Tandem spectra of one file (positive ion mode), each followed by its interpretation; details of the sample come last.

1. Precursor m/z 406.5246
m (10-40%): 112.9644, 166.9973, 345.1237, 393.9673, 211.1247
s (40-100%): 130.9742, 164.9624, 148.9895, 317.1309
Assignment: Likely inorganic or metal-containing ion. A better scan would help confirm this. Estimated probability 0.78. RT = 3.5 min

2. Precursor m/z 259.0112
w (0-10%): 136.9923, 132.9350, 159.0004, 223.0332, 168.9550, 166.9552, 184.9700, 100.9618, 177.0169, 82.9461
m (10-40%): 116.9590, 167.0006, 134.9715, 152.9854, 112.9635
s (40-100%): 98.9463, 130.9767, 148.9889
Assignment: Likely inorganic or metal-containing ion. Estimated probability 0.80. RT = 3.6 min

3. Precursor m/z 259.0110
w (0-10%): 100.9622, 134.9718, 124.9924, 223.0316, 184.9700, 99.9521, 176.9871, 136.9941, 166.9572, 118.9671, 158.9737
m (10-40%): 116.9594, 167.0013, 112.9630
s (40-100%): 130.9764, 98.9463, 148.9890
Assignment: Likely inorganic or metal-containing ion. Estimated probability 0.80. RT = 3.6 min

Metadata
Source given for the study: Skin microbe isolates
Acquired on: impact HD
Extract: SPE HLB, 100% MeOH elution
Material: culture extract of skin isolate
Medium: TSB
Setting: human skin isolate
Project: Human Skin Microbiome Isolates
MassIVE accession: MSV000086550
